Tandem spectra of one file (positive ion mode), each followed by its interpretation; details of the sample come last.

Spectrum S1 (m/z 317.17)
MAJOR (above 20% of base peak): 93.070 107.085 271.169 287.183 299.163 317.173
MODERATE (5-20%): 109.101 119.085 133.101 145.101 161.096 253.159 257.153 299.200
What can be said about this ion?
Small ions: 119.085 C9H11+, 109.101 C8H13+, 107.085 C8H11+, 93.070 C7H9+. No formula scored well. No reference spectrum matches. It comes off at 8.7 min.

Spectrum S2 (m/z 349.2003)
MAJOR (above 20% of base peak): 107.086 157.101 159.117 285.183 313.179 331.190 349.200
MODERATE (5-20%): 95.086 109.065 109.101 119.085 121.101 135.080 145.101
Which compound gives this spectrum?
Small ions: 159.117 C12H15+, 157.101 C12H13+, 121.101 C9H13+, 119.085 C9H11+, 109.101 C8H13+, 109.065 C7H9O+, 107.086 C8H11+, 95.086 C7H11+. No formula scored well. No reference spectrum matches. It comes off at 8.8 min.

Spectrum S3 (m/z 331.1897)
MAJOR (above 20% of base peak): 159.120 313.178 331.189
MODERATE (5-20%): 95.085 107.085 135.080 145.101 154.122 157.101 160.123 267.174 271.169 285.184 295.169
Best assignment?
Small ions: 157.101 C12H13+, 154.122 C9H16NO+, 135.080 C9H11O+, 107.085 C8H11+, 95.085 C7H11+. No formula scored well. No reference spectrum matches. It comes off at 8.8 min.

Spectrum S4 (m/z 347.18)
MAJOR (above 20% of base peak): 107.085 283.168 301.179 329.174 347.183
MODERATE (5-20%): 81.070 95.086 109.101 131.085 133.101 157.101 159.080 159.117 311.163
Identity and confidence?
Small ions: 159.117 C12H15+, 157.101 C12H13+, 131.085 C10H11+, 109.101 C8H13+, 107.085 C8H11+, 95.086 C7H11+, 81.070 C6H9+. No formula scored well. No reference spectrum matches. It comes off at 8.9 min.

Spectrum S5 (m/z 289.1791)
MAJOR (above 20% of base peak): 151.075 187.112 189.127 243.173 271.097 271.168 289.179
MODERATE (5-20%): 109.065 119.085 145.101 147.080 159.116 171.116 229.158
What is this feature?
Small ions: 171.116 C13H15+, 159.116 C12H15+, 151.075 C9H11O2+, 119.085 C9H11+, 109.065 C7H9O+. No formula scored well. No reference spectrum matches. It comes off at 9.0 min.

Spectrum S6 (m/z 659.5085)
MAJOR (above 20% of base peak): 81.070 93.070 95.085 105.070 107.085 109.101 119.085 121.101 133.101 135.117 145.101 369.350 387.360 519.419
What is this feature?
Small ions: 135.117 C10H15+, 121.101 C9H13+, 119.085 C9H11+, 109.101 C8H13+, 107.085 C8H11+, 105.070 C8H9+, 95.085 C7H11+, 93.070 C7H9+, 81.070 C6H9+. No formula scored well. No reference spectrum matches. It comes off at 9.3 min.

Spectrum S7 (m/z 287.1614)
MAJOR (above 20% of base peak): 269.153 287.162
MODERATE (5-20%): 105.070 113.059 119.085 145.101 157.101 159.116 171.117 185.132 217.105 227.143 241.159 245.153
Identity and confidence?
Small ions: 159.116 C12H15+, 119.085 C9H11+, 113.059 C6H9O2+, 105.070 C8H9+. No formula scored well. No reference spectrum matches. It comes off at 9.4 min.

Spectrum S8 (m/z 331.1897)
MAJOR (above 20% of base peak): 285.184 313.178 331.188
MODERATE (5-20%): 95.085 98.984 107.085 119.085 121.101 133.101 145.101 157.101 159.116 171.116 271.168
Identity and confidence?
Small ions: 171.116 C13H15+, 159.116 C12H15+, 157.101 C12H13+, 121.101 C9H13+, 119.085 C9H11+, 107.085 C8H11+, 95.085 C7H11+. No formula scored well. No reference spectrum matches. It comes off at 9.4 min.

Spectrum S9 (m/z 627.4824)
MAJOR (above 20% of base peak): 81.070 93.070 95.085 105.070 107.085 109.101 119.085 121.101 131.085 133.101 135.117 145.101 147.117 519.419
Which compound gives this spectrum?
Small ions: 147.117 C11H15+, 135.117 C10H15+, 131.085 C10H11+, 121.101 C9H13+, 119.085 C9H11+, 109.101 C8H13+, 107.085 C8H11+, 105.070 C8H9+, 95.085 C7H11+, 93.070 C7H9+, 81.070 C6H9+. No formula scored well. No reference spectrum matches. It comes off at 9.4 min.

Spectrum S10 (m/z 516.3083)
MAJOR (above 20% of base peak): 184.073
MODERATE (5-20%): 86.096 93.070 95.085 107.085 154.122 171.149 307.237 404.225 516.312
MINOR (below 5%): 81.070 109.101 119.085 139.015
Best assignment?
Small ions: 171.149 C9H19N2O+, 154.122 C9H16NO+, 107.085 C8H11+, 95.085 C7H11+, 93.070 C7H9+, 86.096 C5H12N+. No formula scored well. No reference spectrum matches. It comes off at 9.4 min.

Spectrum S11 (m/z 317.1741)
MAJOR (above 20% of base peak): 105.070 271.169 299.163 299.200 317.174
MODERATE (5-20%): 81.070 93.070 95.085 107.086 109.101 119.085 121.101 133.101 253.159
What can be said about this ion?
Small ions: 121.101 C9H13+, 119.085 C9H11+, 109.101 C8H13+, 107.086 C8H11+, 105.070 C8H9+, 95.085 C7H11+, 93.070 C7H9+, 81.070 C6H9+. No formula scored well. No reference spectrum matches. It comes off at 9.5 min.

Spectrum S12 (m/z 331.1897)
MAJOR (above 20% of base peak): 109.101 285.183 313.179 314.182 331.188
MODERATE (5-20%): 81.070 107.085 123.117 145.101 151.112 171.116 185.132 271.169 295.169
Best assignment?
Small ions: 171.116 C13H15+, 151.112 C10H15O+, 123.117 C9H15+, 109.101 C8H13+, 107.085 C8H11+, 81.070 C6H9+. No formula scored well. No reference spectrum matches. It comes off at 9.5 min.

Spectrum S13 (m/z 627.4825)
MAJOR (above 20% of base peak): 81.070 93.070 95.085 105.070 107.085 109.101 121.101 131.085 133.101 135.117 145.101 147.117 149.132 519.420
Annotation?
Small ions: 149.132 C11H17+, 147.117 C11H15+, 135.117 C10H15+, 131.085 C10H11+, 121.101 C9H13+, 109.101 C8H13+, 107.085 C8H11+, 105.070 C8H9+, 95.085 C7H11+, 93.070 C7H9+, 81.070 C6H9+. No formula scored well. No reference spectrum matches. It comes off at 9.5 min.

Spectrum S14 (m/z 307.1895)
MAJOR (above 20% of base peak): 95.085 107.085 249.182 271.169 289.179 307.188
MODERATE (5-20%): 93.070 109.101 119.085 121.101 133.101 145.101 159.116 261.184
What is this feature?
Small ions: 159.116 C12H15+, 121.101 C9H13+, 119.085 C9H11+, 109.101 C8H13+, 107.085 C8H11+, 95.085 C7H11+, 93.070 C7H9+. No formula scored well. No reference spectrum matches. It comes off at 9.5 min.

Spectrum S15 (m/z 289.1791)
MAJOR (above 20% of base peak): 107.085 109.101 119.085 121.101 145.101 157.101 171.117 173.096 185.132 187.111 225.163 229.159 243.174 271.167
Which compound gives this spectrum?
Small ions: 171.117 C13H15+, 157.101 C12H13+, 121.101 C9H13+, 119.085 C9H11+, 109.101 C8H13+, 107.085 C8H11+. No formula scored well. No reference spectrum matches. It comes off at 9.6 min.

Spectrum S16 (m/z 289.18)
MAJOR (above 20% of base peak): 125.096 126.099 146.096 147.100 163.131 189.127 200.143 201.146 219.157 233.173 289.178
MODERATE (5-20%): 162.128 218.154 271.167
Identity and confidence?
Small ions: 125.096 C8H13O+. No formula scored well. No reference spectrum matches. It comes off at 9.8 min.

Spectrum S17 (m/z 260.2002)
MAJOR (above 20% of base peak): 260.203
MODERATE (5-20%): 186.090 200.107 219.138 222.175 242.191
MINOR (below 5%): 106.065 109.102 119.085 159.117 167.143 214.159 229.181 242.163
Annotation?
Small ions: 167.143 C11H19O+, 119.085 C9H11+, 109.102 C8H13+, 106.065 C7H8N+. No formula scored well. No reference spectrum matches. It comes off at 9.9 min.

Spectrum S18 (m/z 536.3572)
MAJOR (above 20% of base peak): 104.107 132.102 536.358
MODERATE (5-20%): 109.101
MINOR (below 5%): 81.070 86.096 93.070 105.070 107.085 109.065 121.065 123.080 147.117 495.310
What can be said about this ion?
Small ions: 132.102 C6H14NO2+, 109.101 C8H13+, 104.107 C5H14NO+. Possible markers: 104.107 (choline). No formula scored well. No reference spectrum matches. It comes off at 10.0 min.

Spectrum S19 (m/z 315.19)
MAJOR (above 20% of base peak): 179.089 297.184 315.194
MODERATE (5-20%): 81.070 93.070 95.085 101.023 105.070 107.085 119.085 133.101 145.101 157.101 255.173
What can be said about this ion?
Small ions: 157.101 C12H13+, 119.085 C9H11+, 107.085 C8H11+, 105.070 C8H9+, 101.023 C4H5O3+, 95.085 C7H11+, 93.070 C7H9+, 81.070 C6H9+. No formula scored well. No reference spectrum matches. It comes off at 10.0 min.

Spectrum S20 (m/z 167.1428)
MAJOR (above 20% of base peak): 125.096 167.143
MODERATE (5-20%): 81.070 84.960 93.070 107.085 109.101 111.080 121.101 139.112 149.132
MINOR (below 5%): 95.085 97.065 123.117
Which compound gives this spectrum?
Small ions: 149.132 C11H17+, 139.112 C9H15O+, 125.096 C8H13O+, 123.117 C9H15+, 121.101 C9H13+, 111.080 C7H11O+, 109.101 C8H13+, 107.085 C8H11+, 97.065 C6H9O+, 95.085 C7H11+, 93.070 C7H9+, 81.070 C6H9+. No formula scored well. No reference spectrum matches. It comes off at 10.1 min.

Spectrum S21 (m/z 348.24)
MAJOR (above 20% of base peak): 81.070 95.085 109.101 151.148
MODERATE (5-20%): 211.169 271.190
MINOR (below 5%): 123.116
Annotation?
Small ions: 151.148 C11H19+, 109.101 C8H13+, 95.085 C7H11+, 81.070 C6H9+. No formula scored well. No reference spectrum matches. It comes off at 10.2 min.

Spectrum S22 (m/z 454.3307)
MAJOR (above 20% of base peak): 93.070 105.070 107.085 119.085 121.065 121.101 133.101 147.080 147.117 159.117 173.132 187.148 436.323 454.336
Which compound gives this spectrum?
Small ions: 173.132 C13H17+, 159.117 C12H15+, 147.117 C11H15+, 121.101 C9H13+, 121.065 C8H9O+, 119.085 C9H11+, 107.085 C8H11+, 105.070 C8H9+, 93.070 C7H9+. No formula scored well. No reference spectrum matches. It comes off at 10.4 min.

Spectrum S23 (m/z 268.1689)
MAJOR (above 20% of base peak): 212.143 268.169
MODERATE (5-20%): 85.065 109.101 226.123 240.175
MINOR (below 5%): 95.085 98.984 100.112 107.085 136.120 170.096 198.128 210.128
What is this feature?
Small ions: 170.096 C12H12N+, 109.101 C8H13+, 107.085 C8H11+, 100.112 C6H14N+, 95.085 C7H11+, 85.065 C5H9O+. No formula scored well. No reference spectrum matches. It comes off at 10.4 min.

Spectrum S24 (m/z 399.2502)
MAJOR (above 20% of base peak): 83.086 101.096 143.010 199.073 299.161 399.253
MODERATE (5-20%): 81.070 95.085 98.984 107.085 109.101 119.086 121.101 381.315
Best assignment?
Small ions: 121.101 C9H13+, 119.086 C9H11+, 109.101 C8H13+, 107.085 C8H11+, 101.096 C6H13O+, 95.085 C7H11+, 83.086 C6H11+, 81.070 C6H9+. No formula scored well. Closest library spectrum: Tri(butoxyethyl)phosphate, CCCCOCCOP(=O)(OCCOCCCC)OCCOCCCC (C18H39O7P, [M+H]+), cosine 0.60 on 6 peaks; too weak to name it. It comes off at 10.5 min.

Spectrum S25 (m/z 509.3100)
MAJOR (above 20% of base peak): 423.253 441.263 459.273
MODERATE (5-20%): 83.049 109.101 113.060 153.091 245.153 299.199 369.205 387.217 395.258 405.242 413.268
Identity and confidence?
Small ions: 113.060 C6H9O2+, 109.101 C8H13+, 83.049 C5H7O+. No formula scored well. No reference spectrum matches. It comes off at 10.6 min.

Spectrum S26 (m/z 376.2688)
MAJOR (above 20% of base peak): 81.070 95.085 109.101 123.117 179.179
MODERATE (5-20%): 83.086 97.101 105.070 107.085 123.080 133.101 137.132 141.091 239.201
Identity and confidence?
Small ions: 141.091 C8H13O2+, 137.132 C10H17+, 123.117 C9H15+, 123.080 C8H11O+, 109.101 C8H13+, 107.085 C8H11+, 105.070 C8H9+, 97.101 C7H13+, 95.085 C7H11+, 83.086 C6H11+, 81.070 C6H9+. No formula scored well. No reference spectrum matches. It comes off at 10.7 min.

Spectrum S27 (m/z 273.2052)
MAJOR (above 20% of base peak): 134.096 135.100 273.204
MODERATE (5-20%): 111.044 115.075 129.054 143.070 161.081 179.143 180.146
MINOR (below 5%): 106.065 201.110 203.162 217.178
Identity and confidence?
Small ions: 161.081 C7H13O4+, 143.070 C7H11O3+, 134.096 C9H12N+, 129.054 C6H9O3+, 115.075 C6H11O2+. No formula scored well. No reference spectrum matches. It comes off at 10.7 min.

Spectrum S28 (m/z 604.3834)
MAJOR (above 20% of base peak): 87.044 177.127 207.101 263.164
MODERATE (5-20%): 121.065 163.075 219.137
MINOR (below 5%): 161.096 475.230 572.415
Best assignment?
Small ions: 121.065 C8H9O+, 87.044 C4H7O2+. No formula scored well. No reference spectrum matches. It comes off at 10.7 min.

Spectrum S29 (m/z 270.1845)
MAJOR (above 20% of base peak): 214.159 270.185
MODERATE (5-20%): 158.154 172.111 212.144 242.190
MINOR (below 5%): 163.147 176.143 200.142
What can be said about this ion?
Small ions: 172.111 C12H14N+. No formula scored well. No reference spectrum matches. It comes off at 10.8 min.
